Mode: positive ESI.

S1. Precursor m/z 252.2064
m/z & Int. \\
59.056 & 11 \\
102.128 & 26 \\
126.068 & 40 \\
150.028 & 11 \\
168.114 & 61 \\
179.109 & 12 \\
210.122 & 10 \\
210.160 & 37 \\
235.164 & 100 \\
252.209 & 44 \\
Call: Neutral losses: C3H6 to 210.160. Small ions: 102.128 C6H16N+. It comes off at 6.6 min.

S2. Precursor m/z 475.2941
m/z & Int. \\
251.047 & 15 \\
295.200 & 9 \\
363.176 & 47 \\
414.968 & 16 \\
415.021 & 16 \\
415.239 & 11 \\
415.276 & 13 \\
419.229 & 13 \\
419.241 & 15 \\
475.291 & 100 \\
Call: Neutral losses: C2H4O2 to 415.276. It comes off at 12.3 min.

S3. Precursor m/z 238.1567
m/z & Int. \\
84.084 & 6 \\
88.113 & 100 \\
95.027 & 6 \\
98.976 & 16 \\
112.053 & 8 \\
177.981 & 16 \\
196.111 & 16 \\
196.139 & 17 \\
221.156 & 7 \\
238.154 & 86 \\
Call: Formula candidates: C17H20N+ 0.16. Neutral losses: C3H6 to 196.111. Small ions: 88.113 C5H14N+. It comes off at 15.5 min.

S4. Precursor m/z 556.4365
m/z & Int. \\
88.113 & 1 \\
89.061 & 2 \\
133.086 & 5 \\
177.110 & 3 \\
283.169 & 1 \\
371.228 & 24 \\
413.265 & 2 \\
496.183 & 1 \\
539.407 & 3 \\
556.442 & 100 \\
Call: [M+NH4]+ of C28H58O9; a weak lead is Octaethylene glycol monododecyl ether, CCCCCCCCCCCCOCCOCCOCCOCCOCCOCCOCCOCCO or something close to it. It comes off at 8.5 min.
Peaks: 89.061 C4H9O2+; 133.086 C6H13O3+; 371.228 C16H35O9+; 556.442 C28H62NO9+ precursor
Structure candidates for C28H58O9 [M+NH4]+, most likely first: Octaethylene glycol monododecyl ether, CCCCCCCCCCCCOCCOCCOCCOCCOCCOCCOCCOCCO, p=0.41; something else, p=0.59

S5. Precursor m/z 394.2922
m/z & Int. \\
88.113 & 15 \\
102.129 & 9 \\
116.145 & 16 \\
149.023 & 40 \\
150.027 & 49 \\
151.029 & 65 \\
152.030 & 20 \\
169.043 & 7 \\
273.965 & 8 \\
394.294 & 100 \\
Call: Small ions: 116.145 C7H18N+, 102.129 C6H16N+, 88.113 C5H14N+. It comes off at 14.2 min.

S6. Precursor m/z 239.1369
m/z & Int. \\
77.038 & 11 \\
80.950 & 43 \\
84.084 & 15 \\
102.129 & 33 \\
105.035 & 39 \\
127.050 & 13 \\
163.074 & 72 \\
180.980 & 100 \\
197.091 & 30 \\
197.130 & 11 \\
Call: Neutral losses: C3H6 to 197.091. Small ions: 102.129 C6H16N+. It comes off at 16.8 min.

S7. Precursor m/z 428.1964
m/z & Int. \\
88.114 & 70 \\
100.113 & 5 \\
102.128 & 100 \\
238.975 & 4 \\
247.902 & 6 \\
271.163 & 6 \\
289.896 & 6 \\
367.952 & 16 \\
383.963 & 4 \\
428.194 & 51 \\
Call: Small ions: 102.128 C6H16N+, 100.113 C6H14N+. It comes off at 7.9 min.

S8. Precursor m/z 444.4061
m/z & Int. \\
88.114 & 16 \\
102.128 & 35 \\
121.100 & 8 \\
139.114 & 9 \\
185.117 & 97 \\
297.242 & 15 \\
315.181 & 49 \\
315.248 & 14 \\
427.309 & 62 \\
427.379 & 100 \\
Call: The ion is C26H54NO4+. Class: Fatty Acyls. A better scan would help confirm this. It comes off at 15.0 min.
Peaks: 121.100 C9H13+; 185.117 C10H17O3+; 427.379 C26H51O4+

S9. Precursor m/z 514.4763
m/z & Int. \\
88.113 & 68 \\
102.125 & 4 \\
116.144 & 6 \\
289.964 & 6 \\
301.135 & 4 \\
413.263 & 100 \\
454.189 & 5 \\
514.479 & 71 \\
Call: Small ions: 116.144 C7H18N+, 88.113 C5H14N+. It comes off at 17.3 min.

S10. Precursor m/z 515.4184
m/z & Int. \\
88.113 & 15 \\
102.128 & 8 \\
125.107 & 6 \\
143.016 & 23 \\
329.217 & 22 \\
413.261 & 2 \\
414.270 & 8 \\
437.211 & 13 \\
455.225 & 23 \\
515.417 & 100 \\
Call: Small ions: 102.128 C6H16N+, 88.113 C5H14N+. It comes off at 10.0 min.

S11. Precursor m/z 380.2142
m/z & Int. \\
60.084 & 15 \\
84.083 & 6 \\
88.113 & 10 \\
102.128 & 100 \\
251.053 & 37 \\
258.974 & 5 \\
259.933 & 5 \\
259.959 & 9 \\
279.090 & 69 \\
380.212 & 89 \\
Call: Small ions: 102.128 C6H16N+, 88.113 C5H14N+. It comes off at 9.2 min.

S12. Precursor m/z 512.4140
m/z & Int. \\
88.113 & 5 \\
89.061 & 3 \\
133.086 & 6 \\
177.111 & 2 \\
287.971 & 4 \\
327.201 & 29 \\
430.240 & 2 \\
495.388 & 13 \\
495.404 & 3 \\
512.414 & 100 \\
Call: Tentative composition C26H58NO8+. This spectrum alone may not be enough to confirm it. It comes off at 10.8 min.
Peaks: 89.061 C4H9O2+; 133.086 C6H13O3+; 177.111 C8H17O4+; 327.201 C14H31O8+; 495.388 C26H55O8+; 512.414 C26H58NO8+ precursor
Structure candidates for C26H54O8 [M+NH4]+, most likely first: Dodecylheptaglycol, CCCCCCCCCCCCOCCOCCOCCOCCOCCOCCOCCO, p=0.39; something else, p=0.61

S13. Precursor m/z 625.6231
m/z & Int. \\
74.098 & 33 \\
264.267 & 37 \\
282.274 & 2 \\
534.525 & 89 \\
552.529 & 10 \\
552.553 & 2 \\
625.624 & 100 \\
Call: Formula candidates: C39H81N2O3+ 0.11. Small ions: 74.098 C4H12N+. It comes off at 7.1 min.

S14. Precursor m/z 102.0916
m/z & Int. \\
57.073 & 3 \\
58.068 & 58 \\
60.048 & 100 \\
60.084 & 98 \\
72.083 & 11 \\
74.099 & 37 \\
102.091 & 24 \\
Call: Tentative composition C5H12NO+. It comes off at 14.4 min.

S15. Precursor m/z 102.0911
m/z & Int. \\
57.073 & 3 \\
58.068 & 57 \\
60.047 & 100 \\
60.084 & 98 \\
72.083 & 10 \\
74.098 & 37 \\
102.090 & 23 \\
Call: Tentative composition C5H12NO+. It comes off at 15.2 min.

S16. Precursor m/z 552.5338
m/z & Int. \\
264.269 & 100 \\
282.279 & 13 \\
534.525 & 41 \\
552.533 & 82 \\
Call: Probably Cer 35:1;O2, C35H69NO3, as [M+H]+. It comes off at 7.7 min.
Peaks: 264.269 C18H34N+; 282.279 C18H36NO+; 534.525 C35H68NO2+; 552.533 C35H70NO3+ precursor

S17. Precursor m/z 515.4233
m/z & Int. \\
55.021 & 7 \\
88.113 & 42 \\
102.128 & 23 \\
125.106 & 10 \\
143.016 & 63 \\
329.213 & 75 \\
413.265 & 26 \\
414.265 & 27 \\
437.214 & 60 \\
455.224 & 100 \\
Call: Small ions: 102.128 C6H16N+, 88.113 C5H14N+. It comes off at 11.5 min.

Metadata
Run type: standard
Material: lipid standards
Method: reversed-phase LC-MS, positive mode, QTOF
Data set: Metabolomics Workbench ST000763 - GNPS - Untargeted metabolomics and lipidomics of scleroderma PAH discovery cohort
